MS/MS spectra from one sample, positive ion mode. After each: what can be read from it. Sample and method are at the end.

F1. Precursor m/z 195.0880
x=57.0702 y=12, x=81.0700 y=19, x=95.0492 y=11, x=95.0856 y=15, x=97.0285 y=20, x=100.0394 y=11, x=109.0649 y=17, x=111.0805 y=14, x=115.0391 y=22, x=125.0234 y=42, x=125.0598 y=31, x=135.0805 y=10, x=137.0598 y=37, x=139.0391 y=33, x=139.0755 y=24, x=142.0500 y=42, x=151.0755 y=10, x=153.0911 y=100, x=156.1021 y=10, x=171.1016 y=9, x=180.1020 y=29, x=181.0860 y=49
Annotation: Fragments with one fitting formula: 156.1021 C8H14NO2+, 151.0755 C9H11O2+, 142.0500 C6H8NO3+, 139.0391 C7H7O3+, 135.0805 C9H11O+, 125.0598 C7H9O2+, 125.0234 C6H5O3+, 100.0394 C4H6NO2+, 57.0702 C4H9+. RT = 0.1 min

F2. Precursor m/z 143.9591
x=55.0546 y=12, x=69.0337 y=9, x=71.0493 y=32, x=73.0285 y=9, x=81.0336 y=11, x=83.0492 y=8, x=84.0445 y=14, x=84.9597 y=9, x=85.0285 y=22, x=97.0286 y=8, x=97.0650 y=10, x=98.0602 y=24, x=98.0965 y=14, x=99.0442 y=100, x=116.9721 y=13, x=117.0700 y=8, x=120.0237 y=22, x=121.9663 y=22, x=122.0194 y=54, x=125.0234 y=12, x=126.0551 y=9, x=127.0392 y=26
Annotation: Not annotated. RT = 0.2 min

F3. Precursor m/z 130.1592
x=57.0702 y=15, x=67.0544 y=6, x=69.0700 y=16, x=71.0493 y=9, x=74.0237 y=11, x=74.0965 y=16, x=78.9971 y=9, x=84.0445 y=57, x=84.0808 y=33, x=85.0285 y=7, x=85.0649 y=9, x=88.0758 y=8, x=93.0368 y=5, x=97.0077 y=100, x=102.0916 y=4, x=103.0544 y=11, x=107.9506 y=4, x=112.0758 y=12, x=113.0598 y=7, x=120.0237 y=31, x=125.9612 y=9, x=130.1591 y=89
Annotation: Best ion formula, uncertain: C8H20N+. Some main peaks are unassigned, so the spectrum may be mixed. RT = 1.1 min

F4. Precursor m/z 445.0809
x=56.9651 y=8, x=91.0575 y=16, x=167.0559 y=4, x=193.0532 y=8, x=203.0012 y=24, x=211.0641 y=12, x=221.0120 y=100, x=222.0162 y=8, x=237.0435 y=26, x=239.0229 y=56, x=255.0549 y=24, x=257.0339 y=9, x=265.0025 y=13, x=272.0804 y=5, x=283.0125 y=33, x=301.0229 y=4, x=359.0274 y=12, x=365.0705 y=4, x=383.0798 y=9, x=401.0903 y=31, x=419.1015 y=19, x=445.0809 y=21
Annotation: Precursor loses CO2 to 401.0903. Formula candidates: C19H17N4O7S+ (score 0.54, explains 85%). If C19H17N4O7S+: main product ions: 401.0903 C18H17N4O5S+, 383.0798 C18H15N4O4S+, 301.0229 C9H9N4O6S+, 283.0125 C9H7N4O5S+, 265.0025 C9H5N4O4S+, 203.0012 C7H7O5S+. RT = 1.7 min

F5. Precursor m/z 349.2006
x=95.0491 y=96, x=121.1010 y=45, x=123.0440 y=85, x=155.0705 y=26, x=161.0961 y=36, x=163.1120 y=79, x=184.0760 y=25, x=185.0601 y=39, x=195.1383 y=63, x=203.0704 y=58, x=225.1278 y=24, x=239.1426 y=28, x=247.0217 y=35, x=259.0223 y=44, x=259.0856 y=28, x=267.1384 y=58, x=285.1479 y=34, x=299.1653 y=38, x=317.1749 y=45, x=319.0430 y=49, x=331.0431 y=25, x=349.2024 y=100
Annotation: Ion C20H29O5+, likely [M+H]+ of C20H28O5; structure open. Confidence 0.85. RT = 1.8 min.
Annotated peaks: m/z 95.0491 C6H7O+ | m/z 121.1010 C9H13+ | m/z 123.0440 C7H7O2+ | m/z 155.0705 C8H11O3+ | m/z 161.0961 C11H13O+ | m/z 163.1120 C11H15O+ | m/z 185.0601 C12H9O2+ | m/z 195.1383 C12H19O2+ | m/z 203.0704 C12H11O3+ | m/z 239.1426 C17H19O+ | m/z 267.1384 C18H19O2+ | m/z 285.1479 C18H21O3+ | m/z 299.1653 C19H23O3+ | m/z 317.1749 C19H25O4+ | m/z 349.2024 C20H29O5+ (precursor)

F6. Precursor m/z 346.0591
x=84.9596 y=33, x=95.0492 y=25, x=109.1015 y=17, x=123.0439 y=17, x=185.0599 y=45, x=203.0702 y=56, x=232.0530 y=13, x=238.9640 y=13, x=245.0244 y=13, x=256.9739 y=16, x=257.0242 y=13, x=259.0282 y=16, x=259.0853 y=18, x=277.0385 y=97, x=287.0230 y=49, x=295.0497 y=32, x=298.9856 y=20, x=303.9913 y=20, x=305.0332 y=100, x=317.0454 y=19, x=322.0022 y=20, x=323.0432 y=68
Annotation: Fragments with one fitting formula: 123.0439 C7H7O2+, 109.1015 C8H13+, 95.0492 C6H7O+. RT = 1.9 min

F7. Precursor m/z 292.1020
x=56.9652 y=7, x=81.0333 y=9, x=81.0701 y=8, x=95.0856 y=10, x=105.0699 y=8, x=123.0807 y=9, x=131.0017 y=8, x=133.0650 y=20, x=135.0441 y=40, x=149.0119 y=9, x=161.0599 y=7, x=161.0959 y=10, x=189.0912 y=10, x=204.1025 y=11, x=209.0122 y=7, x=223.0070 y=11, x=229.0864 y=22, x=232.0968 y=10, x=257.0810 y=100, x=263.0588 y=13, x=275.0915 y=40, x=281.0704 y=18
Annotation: Fragments with one fitting formula: 123.0807 C8H11O+, 105.0699 C8H9+, 95.0856 C7H11+, 81.0701 C6H9+, 81.0333 C5H5O+. RT = 2.3 min

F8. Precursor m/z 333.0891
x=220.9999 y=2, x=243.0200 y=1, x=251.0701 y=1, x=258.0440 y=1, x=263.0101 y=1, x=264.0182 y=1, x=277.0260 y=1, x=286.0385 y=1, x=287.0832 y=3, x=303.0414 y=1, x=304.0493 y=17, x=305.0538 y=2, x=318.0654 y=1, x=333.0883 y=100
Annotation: Reads as metal adduct ion. Confidence 0.68. RT = 6.6 min

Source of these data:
Mass spectrometer: Q Exactive
Preparation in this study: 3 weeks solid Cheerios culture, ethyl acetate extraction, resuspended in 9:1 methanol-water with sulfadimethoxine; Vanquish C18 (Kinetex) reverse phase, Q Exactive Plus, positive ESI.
Run type: pooled QC
Method: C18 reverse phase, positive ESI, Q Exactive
Data set: Chemical and Genetic Fungal Diversity
Tags: LCMS, ALTERNARIA
